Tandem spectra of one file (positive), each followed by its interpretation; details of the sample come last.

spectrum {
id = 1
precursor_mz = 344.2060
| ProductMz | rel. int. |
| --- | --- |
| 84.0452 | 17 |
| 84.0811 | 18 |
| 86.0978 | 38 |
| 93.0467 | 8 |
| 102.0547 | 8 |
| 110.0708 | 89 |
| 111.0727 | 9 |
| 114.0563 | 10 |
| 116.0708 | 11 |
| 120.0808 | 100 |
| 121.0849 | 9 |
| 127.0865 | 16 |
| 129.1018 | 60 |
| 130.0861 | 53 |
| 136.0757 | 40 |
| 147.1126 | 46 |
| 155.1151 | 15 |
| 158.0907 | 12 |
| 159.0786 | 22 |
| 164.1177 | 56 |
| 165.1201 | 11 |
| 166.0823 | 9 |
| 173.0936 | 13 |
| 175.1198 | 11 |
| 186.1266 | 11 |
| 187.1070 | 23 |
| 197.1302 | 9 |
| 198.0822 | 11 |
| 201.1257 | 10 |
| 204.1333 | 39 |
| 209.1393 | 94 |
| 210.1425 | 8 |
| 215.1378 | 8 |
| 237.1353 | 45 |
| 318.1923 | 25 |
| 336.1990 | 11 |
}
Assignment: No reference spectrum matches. Formula: undetermined. Small ions: 164.1177 C9H14N3+, 147.1126 C6H15N2O2+, 136.0757 C8H10NO+, 130.0861 C6H12NO2+, 127.0865 C6H11N2O+, 116.0708 C5H10NO2+, 110.0708 C5H8N3+, 102.0547 C4H8NO2+, 84.0811 C5H10N+. Retention time: 150 s.

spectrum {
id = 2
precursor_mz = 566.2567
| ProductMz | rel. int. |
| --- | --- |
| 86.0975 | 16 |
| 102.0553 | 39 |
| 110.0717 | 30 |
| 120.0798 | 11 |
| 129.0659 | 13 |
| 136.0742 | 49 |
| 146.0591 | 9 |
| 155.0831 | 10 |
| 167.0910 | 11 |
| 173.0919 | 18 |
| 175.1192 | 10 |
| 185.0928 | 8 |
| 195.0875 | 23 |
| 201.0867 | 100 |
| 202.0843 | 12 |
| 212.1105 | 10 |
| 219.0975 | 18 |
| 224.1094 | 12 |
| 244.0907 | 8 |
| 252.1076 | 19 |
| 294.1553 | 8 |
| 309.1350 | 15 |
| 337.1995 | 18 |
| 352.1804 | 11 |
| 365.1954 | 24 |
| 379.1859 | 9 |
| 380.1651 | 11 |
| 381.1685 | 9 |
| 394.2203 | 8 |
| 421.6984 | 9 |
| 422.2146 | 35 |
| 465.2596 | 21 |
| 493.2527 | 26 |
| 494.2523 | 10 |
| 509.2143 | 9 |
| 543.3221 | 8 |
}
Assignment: Ion formula probably C24H36N7O9+. Retention time: 152 s.
Peak assignments: 493.2527 = C23H35N5O7+• | 465.2596 = C22H35N5O6+• | 394.2203 = C17H28N7O4+ | 379.1859 = C19H27N2O6+ | 309.1350 = C17H17N4O2+ | 252.1076 = C9H18NO7+ | 219.0975 = C8H15N2O5+ | 202.0843 = C8H8N7+ | 201.0867 = C8H13N2O4+ | 195.0875 = C8H11N4O2+ | 185.0928 = C8H13N2O3+ | 175.1192 = C6H15N4O2+ | 173.0919 = C7H13N2O3+ | 167.0910 = C6H15O5+ | 136.0742 = C6H8N4+• | 129.0659 = C5H9N2O2+ | 110.0717 = C5H8N3+ | 102.0553 = C4H8NO2+

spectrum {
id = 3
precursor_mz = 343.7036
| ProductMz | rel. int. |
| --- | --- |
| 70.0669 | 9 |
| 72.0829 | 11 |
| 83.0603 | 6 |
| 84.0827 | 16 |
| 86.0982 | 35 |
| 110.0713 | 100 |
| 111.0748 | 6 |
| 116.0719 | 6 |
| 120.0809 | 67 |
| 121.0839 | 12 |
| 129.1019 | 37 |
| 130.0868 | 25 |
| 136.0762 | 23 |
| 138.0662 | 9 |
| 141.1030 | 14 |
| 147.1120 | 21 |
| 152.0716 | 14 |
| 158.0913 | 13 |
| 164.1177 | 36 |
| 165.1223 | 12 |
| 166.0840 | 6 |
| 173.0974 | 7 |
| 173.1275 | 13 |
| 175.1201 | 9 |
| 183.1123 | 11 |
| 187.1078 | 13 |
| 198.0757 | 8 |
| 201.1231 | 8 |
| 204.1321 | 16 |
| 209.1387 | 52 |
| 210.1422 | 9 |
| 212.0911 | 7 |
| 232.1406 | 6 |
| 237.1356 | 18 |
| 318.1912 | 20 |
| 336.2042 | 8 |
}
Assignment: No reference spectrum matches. Formula: undetermined. Small ions: 138.0662 C6H8N3O+, 136.0762 C8H10NO+, 130.0868 C6H12NO2+, 129.1019 C6H13N2O+, 110.0713 C5H8N3+, 83.0603 C4H7N2+. Retention time: 152 s.

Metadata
Source: Mus musculus
Instrument: impact
Method: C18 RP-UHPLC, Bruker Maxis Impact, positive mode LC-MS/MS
Keywords: GNPS, Metabolomics, mus musculus
